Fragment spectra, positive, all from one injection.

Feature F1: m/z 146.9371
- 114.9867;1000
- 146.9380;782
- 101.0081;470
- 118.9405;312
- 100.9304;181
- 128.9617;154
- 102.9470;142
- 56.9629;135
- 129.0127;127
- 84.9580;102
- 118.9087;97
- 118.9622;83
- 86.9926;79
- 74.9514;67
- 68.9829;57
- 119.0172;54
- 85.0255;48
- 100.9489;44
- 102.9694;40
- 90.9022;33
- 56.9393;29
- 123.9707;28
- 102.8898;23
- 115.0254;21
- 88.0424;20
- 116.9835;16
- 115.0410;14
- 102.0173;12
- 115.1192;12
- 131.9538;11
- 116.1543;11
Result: Reads as inorganic or metal-containing ion. Confidence 0.80. Retention 1434 s.

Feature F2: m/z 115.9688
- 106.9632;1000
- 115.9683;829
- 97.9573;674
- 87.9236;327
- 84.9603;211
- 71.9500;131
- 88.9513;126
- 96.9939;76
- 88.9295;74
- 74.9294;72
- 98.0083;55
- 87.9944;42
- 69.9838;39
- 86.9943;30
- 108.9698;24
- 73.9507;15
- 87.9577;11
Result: Reads as inorganic or metal-containing ion. Confidence 0.80. Retention 1441 s.

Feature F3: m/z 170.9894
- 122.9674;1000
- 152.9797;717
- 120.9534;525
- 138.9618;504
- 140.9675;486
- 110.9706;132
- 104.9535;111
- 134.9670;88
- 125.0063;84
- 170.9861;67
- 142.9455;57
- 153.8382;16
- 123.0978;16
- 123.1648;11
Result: Reads as inorganic or metal-containing ion. Confidence 0.80. Retention 1442 s.

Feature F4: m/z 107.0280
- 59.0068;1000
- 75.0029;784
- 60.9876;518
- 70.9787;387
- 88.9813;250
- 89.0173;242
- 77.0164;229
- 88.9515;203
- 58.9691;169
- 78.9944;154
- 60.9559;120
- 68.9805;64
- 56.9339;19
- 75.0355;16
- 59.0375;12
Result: Neutral losses: H2O to 89.0173, CH2O to 77.0164, CH4O to 75.0029. Retention 1423 s.

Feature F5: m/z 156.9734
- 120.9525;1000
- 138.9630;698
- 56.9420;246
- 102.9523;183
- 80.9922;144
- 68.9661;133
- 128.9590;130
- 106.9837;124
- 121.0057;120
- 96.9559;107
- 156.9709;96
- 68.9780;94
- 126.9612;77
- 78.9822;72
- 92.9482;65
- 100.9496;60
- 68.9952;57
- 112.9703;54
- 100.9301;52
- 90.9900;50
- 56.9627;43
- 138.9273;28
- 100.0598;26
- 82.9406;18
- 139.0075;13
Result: Reads as inorganic or metal-containing ion. Confidence 0.80. Retention 1426 s.

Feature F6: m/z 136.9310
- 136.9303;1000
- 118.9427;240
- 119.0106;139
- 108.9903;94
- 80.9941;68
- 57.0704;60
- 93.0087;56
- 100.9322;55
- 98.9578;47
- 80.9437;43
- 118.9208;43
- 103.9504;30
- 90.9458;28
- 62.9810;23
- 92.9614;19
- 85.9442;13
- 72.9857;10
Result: Reads as inorganic or metal-containing ion. This scan alone may not settle the call. Confidence 0.78. Retention 1424 s.

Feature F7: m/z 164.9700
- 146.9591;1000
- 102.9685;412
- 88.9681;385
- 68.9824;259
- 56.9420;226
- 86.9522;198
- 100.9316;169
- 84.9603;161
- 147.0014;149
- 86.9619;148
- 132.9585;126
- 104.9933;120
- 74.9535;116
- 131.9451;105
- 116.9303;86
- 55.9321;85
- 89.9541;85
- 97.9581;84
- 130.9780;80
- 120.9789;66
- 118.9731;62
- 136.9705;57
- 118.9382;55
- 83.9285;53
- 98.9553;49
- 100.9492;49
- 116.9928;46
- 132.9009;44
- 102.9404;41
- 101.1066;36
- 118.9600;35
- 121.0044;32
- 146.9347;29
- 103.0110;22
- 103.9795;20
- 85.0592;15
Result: Reads as inorganic or metal-containing ion. Confidence 0.80. Retention 1439 s.

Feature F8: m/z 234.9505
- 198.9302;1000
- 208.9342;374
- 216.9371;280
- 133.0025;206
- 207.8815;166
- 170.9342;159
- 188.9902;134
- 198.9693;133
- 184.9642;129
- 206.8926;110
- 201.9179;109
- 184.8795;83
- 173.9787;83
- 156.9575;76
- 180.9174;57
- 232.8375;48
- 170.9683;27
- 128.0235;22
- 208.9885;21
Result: Reads as inorganic or metal-containing ion. This scan alone may not settle the call. Confidence 0.76. Retention 1427 s.

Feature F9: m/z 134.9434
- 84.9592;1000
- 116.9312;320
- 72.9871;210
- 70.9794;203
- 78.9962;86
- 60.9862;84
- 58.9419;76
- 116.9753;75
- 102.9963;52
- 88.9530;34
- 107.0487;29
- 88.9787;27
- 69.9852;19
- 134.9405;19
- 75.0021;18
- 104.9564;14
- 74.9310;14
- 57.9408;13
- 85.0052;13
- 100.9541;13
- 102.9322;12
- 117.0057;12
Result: Reads as inorganic or metal-containing ion. Confidence 0.80. Retention 1435 s.

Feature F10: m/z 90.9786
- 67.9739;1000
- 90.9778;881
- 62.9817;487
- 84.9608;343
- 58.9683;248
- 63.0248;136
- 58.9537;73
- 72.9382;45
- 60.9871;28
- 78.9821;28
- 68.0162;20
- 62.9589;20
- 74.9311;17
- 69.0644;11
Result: Reads as inorganic or metal-containing ion. Confidence 0.80. Retention 1423 s.

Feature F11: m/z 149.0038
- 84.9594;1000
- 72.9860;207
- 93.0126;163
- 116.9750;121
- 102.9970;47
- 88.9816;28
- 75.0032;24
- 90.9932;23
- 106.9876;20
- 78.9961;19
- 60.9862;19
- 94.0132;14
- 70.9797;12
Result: Reads as inorganic or metal-containing ion. Confidence 0.80. Retention 1426 s.

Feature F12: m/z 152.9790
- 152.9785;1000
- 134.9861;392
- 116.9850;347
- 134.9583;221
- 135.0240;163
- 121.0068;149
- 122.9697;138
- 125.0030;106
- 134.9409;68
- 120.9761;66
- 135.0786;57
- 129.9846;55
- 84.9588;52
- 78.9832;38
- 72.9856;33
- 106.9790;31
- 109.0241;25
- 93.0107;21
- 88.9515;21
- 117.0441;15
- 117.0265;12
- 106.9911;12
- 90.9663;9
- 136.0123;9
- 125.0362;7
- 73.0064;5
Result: Reads as inorganic or metal-containing ion. Confidence 0.80. Retention 1437 s.

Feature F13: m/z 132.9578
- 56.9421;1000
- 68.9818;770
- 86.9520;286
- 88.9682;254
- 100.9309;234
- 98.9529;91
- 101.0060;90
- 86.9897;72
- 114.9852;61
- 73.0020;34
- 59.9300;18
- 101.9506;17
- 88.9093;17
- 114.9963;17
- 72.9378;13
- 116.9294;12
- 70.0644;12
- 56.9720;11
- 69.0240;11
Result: Reads as inorganic or metal-containing ion. Confidence 0.80. Retention 1442 s.

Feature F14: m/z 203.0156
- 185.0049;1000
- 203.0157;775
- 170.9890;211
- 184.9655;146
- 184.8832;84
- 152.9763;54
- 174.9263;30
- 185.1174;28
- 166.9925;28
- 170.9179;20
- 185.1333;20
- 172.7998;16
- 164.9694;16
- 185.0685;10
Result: Ion formula probably C5H8NaO7+. This spectrum alone may not be enough to confirm it. Confidence 0.82. Retention 1440 s.
Possible structures for C5H8O7 [M+Na]+ (probability): 9% COC(O)(C(=O)O)C(O)C(=O)O (in silico) | 4% COC(=O)C(O)C(O)(O)C(=O)O (in silico) | 87% none of these
Peaks: m/z 203.0157 C5H8NaO7+ precursor | m/z 185.0049 C5H6NaO6+ (loss of H2O) | m/z 170.9890 C4H4NaO6+ (loss of CH4O)

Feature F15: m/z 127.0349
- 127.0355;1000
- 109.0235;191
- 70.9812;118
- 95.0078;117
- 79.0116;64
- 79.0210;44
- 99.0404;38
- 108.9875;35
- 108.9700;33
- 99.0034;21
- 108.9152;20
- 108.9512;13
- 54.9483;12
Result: Neutral losses: H2O to 109.0235, CO to 99.0404, C2H4 to 99.0034, CH4O to 95.0078. Retention 1436 s.

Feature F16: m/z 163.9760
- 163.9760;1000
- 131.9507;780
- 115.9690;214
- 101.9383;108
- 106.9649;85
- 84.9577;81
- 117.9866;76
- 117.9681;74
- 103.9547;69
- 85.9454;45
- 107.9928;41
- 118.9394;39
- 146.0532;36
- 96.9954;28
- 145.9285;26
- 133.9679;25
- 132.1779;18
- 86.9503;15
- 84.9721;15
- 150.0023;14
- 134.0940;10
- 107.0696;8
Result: Reads as inorganic or metal-containing ion. Confidence 0.80. Retention 1428 s.

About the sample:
Organism: Mus musculus
Mass spectrometer: 6545 Q-TOF LC/MS
Study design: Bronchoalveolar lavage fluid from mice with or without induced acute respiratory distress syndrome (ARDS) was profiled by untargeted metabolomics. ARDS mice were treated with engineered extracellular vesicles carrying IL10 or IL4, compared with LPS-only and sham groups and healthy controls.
Material: bronchoalveolar lavage fluid
Treatment: sham (no EV treatment)
Extract: chloroform-methanol-water (1:3:1)
Health: ARDS model
Latitude and longitude as deposited: 40.00 N, 83.02 W
Dataset: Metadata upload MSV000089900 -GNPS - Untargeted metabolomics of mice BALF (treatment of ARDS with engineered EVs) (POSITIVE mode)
